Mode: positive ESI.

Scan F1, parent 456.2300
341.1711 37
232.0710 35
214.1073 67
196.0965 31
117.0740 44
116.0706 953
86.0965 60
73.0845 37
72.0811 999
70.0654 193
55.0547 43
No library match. Ranked ion formulas (unconfirmed): C25H34N3O3S+, score 0.34. Small ions: 116.0706 C5H10NO2+, 86.0965 C5H12N+, 72.0811 C4H10N+, 70.0654 C4H8N+. Retention time: 3.0 min.

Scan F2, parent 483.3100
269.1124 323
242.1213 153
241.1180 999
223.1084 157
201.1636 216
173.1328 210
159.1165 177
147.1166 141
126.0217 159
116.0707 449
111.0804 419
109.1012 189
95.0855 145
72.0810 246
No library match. Formula: undetermined. Small ions: 173.1328 C13H17+, 159.1165 C12H15+, 147.1166 C11H15+, 116.0707 C5H10NO2+, 109.1012 C8H13+, 95.0855 C7H11+, 72.0810 C4H10N+. Retention time: 3.3 min.

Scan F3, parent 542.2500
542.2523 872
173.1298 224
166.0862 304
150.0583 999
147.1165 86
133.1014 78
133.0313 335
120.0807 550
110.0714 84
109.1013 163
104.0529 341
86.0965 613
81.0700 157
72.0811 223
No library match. Formula: undetermined. Small ions: 147.1165 C11H15+, 133.1014 C10H13+, 120.0807 C8H10N+, 109.1013 C8H13+, 86.0965 C5H12N+, 81.0700 C6H9+, 72.0811 C4H10N+. Retention time: 3.2 min.

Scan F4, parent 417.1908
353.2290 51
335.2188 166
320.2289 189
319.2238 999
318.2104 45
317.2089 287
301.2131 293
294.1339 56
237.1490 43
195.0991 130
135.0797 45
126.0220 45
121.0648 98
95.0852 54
Best ion formula, uncertain: C18H34NaO7S+. Retention time: 3.2 min.
Fragment ions: 95.0852: C7H11+ | 121.0648: C8H9O+ | 135.0797: C9H11O+ | 195.0991: C9H16NaO3+ | 319.2238: C18H32NaO3+ loss of H2O4S | 335.2188: C18H32NaO4+ loss of H2O3S | 353.2290: C18H34NaO5+ loss of O2S
Possible structures for C18H34O7S [M+Na]+ (probability): 0.08 8-(3-octyloxiran-2-yl)-8-sulfooctaneperoxoic acid, CCCCCCCCC1OC1C(CCCCCCC(=O)OO)S(=O)(=O)O | 0.07 9-(3-heptyloxiran-2-yl)-9-sulfononaneperoxoic acid, CCCCCCCC1OC1C(CCCCCCCC(=O)OO)S(=O)(=O)O | 0.06 10-hydroxy-11-(3-pentyloxiran-2-yl)-9-sulfoundecanoic acid, CCCCCC1OC1CC(O)C(CCCCCCCC(=O)O)S(=O)(=O)O | 0.79 not listed

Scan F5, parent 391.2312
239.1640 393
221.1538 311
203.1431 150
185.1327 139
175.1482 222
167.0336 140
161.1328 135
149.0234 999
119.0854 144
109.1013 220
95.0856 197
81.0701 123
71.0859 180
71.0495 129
C19H35O8+; most likely C19H34O8 as [M+H]+. No structure assigned. Retention time: 3.0 min.
Fragment ions: 71.0495: C4H7O+ | 71.0859: C5H11+ | 81.0701: C6H9+ | 95.0856: C7H11+ | 109.1013: C8H13+ | 119.0854: C9H11+ | 149.0234: C8H5O3+ | 161.1328: C12H17+ | 167.0336: C8H7O4+ | 175.1482: C13H19+ | 185.1327: C14H17+ | 203.1431: C14H19O+ loss of C5H16O7 | 239.1640: C14H23O3+ loss of C5H12O5

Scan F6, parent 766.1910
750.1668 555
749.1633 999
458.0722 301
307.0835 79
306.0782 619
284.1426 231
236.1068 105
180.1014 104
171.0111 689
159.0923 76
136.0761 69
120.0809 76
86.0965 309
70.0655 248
Likely Acid Blue 9, CCN(Cc1cccc(S(=O)(=O)O)c1)c1ccc(C(=C2C=CC(=[N+](CC)Cc3cccc(S(=O)(=O)[O-])c3)C=C2)c2ccccc2S(=O)(=O)O)cc1 (C37H36N2O9S3, [M+NH4]+). Likely class: Benzene and substituted derivatives. Retention time: 3.0 min.
Fragment ions: 70.0655: C4H8N+ | 86.0965: C5H12N+ | 120.0809: C8H10N+ | 136.0761: C8H10NO+ | 159.0923: C10H11N2+ | 171.0111: C7H7O3S+ | 180.1014: C10H14NO2+ | 749.1633: C37H37N2O9S3+ loss of NH3
Possible structures for C37H36N2O9S3 [M+NH4]+ (probability): 0.74 Acid Blue 9, CCN(Cc1cccc(S(=O)(=O)O)c1)c1ccc(C(=C2C=CC(=[N+](CC)Cc3cccc(S(=O)(=O)[O-])c3)C=C2)c2ccccc2S(=O)(=O)O)cc1 | 0.03 CCN(Cc1ccccc1S(=O)(=O)O)c1ccc(C(=C2C=CC(=[N+](CC)Cc3ccccc3S(=O)(=O)O)C=C2)c2ccccc2S(=O)(=O)[O-])cc1 | 0.03 C.I. Acid Green 5, CCN(Cc1cccc(S(=O)(=O)O)c1)c1ccc(C(=C2C=CC(=[N+](CC)Cc3cccc(S(=O)(=O)[O-])c3)C=C2)c2ccc(S(=O)(=O)O)cc2)cc1 | 0.20 not listed

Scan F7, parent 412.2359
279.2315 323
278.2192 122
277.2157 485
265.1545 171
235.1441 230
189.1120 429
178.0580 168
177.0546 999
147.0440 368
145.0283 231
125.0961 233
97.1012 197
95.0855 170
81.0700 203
Best ion formula, uncertain: C18H38NO7S+. A better scan would help confirm this. Retention time: 3.1 min.
Fragment ions: 81.0700: C6H9+ | 95.0855: C7H11+ | 97.1012: C7H13+ | 125.0961: C8H13O+ | 145.0283: C9H5O2+ | 147.0440: C9H7O2+ | 177.0546: C10H9O3+ | 189.1120: C9H17O4+

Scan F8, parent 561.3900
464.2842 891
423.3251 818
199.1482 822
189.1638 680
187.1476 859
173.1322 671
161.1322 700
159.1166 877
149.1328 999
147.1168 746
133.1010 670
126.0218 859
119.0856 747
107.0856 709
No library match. Formula: undetermined. Small ions: 173.1322 C13H17+, 161.1322 C12H17+, 159.1166 C12H15+, 149.1328 C11H17+, 147.1168 C11H15+, 133.1010 C10H13+, 119.0856 C9H11+, 107.0856 C8H11+. Retention time: 3.3 min.

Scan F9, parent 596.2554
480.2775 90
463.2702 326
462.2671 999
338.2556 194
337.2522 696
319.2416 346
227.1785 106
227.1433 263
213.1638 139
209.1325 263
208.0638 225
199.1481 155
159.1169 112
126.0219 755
Tentatively 3-Sulfocholyltaurine, CC(CCC(=O)NCCS(=O)(=O)O)C1CCC2C3C(O)CC4CC(OS(=O)(=O)O)CCC4(C)C3CC(O)C12C or a related isomer (C26H45NO10S2, [M+H]+). Likely class: Steroids and steroid derivatives. Retention time: 3.1 min.
Fragment ions: 126.0219: C2H8NO3S+ | 159.1169: C12H15+ | 199.1481: C15H19+ | 208.0638: C7H14NO4S+ | 209.1325: C16H17+ | 213.1638: C16H21+ | 227.1433: C16H19O+ | 227.1785: C17H23+ | 319.2416: C24H31+ | 337.2522: C24H33O+ | 462.2671: C22H40NO9+ loss of C4H6OS2 | 480.2775: C22H42NO10+ loss of C4H4S2
Possible structures for C26H45NO10S2 [M+H]+ (probability): 0.40 3-Sulfocholyltaurine, CC(CCC(=O)NCCS(=O)(=O)O)C1CCC2C3C(O)CC4CC(OS(=O)(=O)O)CCC4(C)C3CC(O)C12C | 0.13 CC(CCC(=O)NCCS(=O)(=O)O)C1CCC2C3C(OS(=O)(=O)O)CC4CC(O)CCC4(C)C3CC(O)C12C | 0.06 CC(CCC(=O)NCCS(=O)(=O)O)C1CCC2C3C(OS(=O)(=O)O)C(O)C4CC(O)CCC4(C)C3CCC12C | 0.41 not listed

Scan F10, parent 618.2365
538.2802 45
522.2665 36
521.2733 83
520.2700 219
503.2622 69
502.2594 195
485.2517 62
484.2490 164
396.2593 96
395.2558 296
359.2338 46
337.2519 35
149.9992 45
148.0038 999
Tentatively 3-Sulfocholyltaurine, CC(CCC(=O)NCCS(=O)(=O)O)C1CCC2C3C(O)CC4CC(OS(=O)(=O)O)CCC4(C)C3CC(O)C12C or a related isomer (C26H45NO10S2, [M+Na]+). Likely class: Steroids and steroid derivatives. Retention time: 3.1 min.
Fragment ions: 149.9992: C5H5NNaOS+ | 520.2700: C26H43NNaO6S+ loss of H2O4S | 538.2802: C26H45NNaO7S+ loss of SO3
Possible structures for C26H45NO10S2 [M+Na]+ (probability): 0.14 3-Sulfocholyltaurine, CC(CCC(=O)NCCS(=O)(=O)O)C1CCC2C3C(O)CC4CC(OS(=O)(=O)O)CCC4(C)C3CC(O)C12C | 0.09 CC(CCC(=O)NCCS(=O)(=O)O)C1CCC2C3C(OS(=O)(=O)O)CC4CC(O)CCC4(C)C3CC(O)C12C | 0.07 CC(CCC(=O)NCCS(=O)(=O)O)C1CCC2C3C(OS(=O)(=O)O)C(O)C4CC(O)CCC4(C)C3CCC12C | 0.70 not listed

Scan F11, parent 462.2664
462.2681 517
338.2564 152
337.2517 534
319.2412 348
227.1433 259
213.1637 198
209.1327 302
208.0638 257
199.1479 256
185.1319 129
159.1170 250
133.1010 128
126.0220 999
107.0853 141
Best ion formula, uncertain: C26H40NO4S+. Possibly formed in the source. Retention time: 3.2 min.
Fragment ions: 107.0853: C8H11+ | 126.0220: C2H8NO3S+ | 133.1010: C10H13+ | 159.1170: C12H15+ | 185.1319: C14H17+ | 199.1479: C15H19+ | 208.0638: C7H14NO4S+ | 209.1327: C16H17+ | 213.1637: C16H21+ | 227.1433: C16H19O+ | 319.2412: C24H31+ loss of C2H9NO4S | 337.2517: C24H33O+ loss of C2H7NO3S | 462.2681: precursor

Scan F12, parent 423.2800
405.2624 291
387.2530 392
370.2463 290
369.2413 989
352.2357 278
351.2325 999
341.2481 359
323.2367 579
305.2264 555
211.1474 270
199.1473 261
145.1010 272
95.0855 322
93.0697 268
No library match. Formula: undetermined. Small ions: 145.1010 C11H13+, 95.0855 C7H11+, 93.0697 C7H9+. Retention time: 3.2 min.

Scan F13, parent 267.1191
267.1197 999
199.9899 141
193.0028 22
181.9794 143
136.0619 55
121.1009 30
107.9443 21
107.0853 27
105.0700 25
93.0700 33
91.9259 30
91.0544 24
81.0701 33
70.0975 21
Best ion formula, uncertain: C12H20NaO5+. Another ion of the same compound would help confirm this. Retention time: 3.0 min.

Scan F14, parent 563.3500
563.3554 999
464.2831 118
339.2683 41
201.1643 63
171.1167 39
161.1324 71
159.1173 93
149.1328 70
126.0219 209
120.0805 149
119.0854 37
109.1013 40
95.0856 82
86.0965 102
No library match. Formula: undetermined. Small ions: 171.1167 C13H15+, 161.1324 C12H17+, 159.1173 C12H15+, 149.1328 C11H17+, 120.0805 C8H10N+, 119.0854 C9H11+, 109.1013 C8H13+, 95.0856 C7H11+, 86.0965 C5H12N+. Retention time: 3.2 min.

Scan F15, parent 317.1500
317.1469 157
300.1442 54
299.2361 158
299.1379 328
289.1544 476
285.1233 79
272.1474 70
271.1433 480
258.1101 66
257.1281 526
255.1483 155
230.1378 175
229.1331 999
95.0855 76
C17H21N2O4+; most likely C17H20N2O4 as [M+H]+. No structure assigned. Likely class: Tetrapyrroles and derivatives. Retention time: 3.2 min.
Fragment ions: 95.0855: C7H11+ | 229.1331: C14H17N2O+ loss of C3H4O3 | 255.1483: C16H19N2O+ loss of CH2O3 | 257.1281: C15H17N2O2+ loss of C2H4O2 | 271.1433: C16H19N2O2+ loss of CH2O2 | 285.1233: C16H17N2O3+ loss of CH4O | 289.1544: C16H21N2O3+ loss of CO | 299.1379: C17H19N2O3+ loss of H2O | 317.1469: precursor
Possible structures for C17H20N2O4 [M+H]+ (probability): 0.11 CCC1=C(C)C(=O)NC1=Cc1[nH]c(C=O)c(CCC(=O)O)c1C (in silico) | 0.05 CCC1=C(C)C(=Cc2[nH]c(C=O)c(CCC(=O)O)c2C)NC1=O (in silico) | 0.84 not listed

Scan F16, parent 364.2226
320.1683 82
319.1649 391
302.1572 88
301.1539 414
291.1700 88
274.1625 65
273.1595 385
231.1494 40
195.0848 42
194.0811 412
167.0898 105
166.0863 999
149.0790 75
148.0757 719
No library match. Ranked ion formulas (unconfirmed): C19H30N3O4+, score 0.38. Neutral losses: C2H7N to 319.1649, C3H9NO2 to 273.1595. Retention time: 3.0 min.

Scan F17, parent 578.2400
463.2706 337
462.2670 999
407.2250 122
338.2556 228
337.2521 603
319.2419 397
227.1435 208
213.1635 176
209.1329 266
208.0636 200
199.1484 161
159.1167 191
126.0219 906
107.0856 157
Tentatively 3-Sulfocholyltaurine, CC(CCC(=O)NCCS(=O)(=O)O)C1CCC2C3C(O)CC4CC(OS(=O)(=O)O)CCC4(C)C3CC(O)C12C or a related isomer (C26H45NO10S2, [M+H-H2O]+). Likely class: Steroids and steroid derivatives. Retention time: 3.0 min.
Fragment ions: 107.0856: C8H11+ | 126.0219: C2H8NO3S+ | 159.1167: C12H15+ | 199.1484: C15H19+ | 208.0636: C7H14NO4S+ | 209.1329: C16H17+ | 213.1635: C16H21+ | 227.1435: C16H19O+ | 319.2419: C24H31+ | 337.2521: C24H33O+ | 462.2670: C22H40NO9+ loss of C4H4S2
Possible structures (probability): 0.20 3-Sulfocholyltaurine, CC(CCC(=O)NCCS(=O)(=O)O)C1CCC2C3C(O)CC4CC(OS(=O)(=O)O)CCC4(C)C3CC(O)C12C as [M+H-H2O]+ | 0.07 CC(CCC(=O)NCCS(=O)(=O)O)C1CCC2C3C(OS(=O)(=O)O)CC4CC(O)CCC4(C)C3CC(O)C12C as [M+H-H2O]+ | 0.06 CC(CCC(=O)NCCS(=O)(=O)O)C1CCC2C3C(O)C=C4CC(OS(=O)(=O)O)CCC4(C)C3CCC12C as [M+H]+ | 0.67 not listed

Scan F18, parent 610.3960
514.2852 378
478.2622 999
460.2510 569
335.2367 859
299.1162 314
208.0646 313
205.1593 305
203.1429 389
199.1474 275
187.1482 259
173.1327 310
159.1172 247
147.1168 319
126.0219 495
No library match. Formula: undetermined. Small ions: 173.1327 C13H17+, 159.1172 C12H15+, 147.1168 C11H15+. Retention time: 3.2 min.

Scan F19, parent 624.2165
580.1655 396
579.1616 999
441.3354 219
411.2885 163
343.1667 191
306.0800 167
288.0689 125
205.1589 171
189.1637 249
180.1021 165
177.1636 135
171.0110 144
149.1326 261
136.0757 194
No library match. Formula: undetermined. Neutral losses: C2H7N to 579.1616. Small ions: 149.1326 C11H17+. Retention time: 3.3 min.

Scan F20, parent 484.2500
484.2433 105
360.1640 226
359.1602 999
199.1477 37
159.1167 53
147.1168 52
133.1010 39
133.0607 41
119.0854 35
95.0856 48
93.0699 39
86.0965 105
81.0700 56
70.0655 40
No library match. Formula: undetermined. Small ions: 159.1167 C12H15+, 147.1168 C11H15+, 86.0965 C5H12N+, 81.0700 C6H9+. Retention time: 3.2 min.

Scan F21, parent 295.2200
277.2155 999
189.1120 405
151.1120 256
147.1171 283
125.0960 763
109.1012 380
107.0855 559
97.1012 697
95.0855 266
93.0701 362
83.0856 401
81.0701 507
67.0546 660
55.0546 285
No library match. Formula: undetermined. Small ions: 147.1171 C11H15+, 109.1012 C8H13+, 107.0855 C8H11+, 97.1012 C7H13+, 95.0855 C7H11+, 93.0701 C7H9+, 83.0856 C6H11+, 81.0701 C6H9+, 67.0546 C5H7+, 55.0546 C4H7+. Retention time: 3.2 min.

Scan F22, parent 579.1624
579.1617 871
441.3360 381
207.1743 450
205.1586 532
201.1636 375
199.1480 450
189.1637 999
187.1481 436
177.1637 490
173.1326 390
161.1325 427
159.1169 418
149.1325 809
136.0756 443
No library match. Formula: undetermined. Small ions: 173.1326 C13H17+, 161.1325 C12H17+, 159.1169 C12H15+, 149.1325 C11H17+. Retention time: 3.3 min.

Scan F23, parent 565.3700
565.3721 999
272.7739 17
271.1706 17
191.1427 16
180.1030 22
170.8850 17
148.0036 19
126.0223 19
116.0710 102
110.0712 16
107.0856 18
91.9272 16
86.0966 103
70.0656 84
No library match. Ranked ion formulas (unconfirmed): C27H53N2O10+, score 0.20. Small ions: 116.0710 C5H10NO2+, 107.0856 C8H11+, 86.0966 C5H12N+, 70.0656 C4H8N+. Retention time: 3.2 min.

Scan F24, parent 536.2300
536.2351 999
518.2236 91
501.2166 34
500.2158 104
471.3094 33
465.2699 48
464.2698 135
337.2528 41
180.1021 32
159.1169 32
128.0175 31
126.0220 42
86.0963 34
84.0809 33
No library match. Formula: undetermined. Small ions: 159.1169 C12H15+, 86.0963 C5H12N+, 84.0809 C5H10N+. Retention time: 3.1 min.

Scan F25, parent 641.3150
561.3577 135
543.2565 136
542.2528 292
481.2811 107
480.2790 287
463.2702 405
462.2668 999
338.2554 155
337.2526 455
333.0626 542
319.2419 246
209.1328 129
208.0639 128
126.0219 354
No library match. Formula: undetermined. Neutral losses: SO3 to 561.3577. Retention time: 3.1 min.

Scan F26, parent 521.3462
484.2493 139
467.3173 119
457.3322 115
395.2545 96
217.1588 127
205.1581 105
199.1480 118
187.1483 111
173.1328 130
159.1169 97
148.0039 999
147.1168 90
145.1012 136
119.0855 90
Ion formula C30H49O7+; adduct and structure open. Some main peaks are unassigned, so the spectrum may be mixed. Retention time: 3.2 min.

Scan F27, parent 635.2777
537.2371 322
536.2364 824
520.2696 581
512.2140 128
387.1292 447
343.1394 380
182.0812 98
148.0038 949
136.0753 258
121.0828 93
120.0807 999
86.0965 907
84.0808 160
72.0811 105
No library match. Formula: undetermined. Small ions: 120.0807 C8H10N+, 86.0965 C5H12N+, 84.0808 C5H10N+, 72.0811 C4H10N+. Retention time: 3.3 min.

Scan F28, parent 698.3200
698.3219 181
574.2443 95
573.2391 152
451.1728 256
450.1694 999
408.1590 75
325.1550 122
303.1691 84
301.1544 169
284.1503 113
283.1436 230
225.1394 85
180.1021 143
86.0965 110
C35H48N5O8S+; most likely C35H47N5O8S as [M+H]+. No structure assigned. Likely class: Tetrapyrroles and derivatives. Retention time: 3.2 min.
Fragment ions: 86.0965: C5H12N+ | 180.1021: C10H14NO2+ | 408.1590: C19H26N3O5S+ | 450.1694: C21H28N3O6S+ | 698.3219: precursor

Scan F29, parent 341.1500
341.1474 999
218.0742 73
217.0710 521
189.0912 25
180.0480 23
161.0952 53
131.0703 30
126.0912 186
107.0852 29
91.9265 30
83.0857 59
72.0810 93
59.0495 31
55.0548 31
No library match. Formula: undetermined. Small ions: 107.0852 C8H11+, 83.0857 C6H11+, 72.0810 C4H10N+, 59.0495 C3H7O+, 55.0548 C4H7+. Retention time: 3.0 min.

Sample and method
Organism or sample type: Mus musculus
MS platform: Q Exactive
Preparation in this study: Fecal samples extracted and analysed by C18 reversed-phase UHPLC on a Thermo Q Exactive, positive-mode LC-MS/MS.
Sample metadata: time: before sleep disruption; material: feces; method: C18 RP UHPLC, Q Exactive, positive mode; strain: C57BL/6N; treatment: sleep disruption; latitude and longitude as deposited: 42.06 N, 87.67 W; medium: high-fat diet
Study: ONR MouseStudy
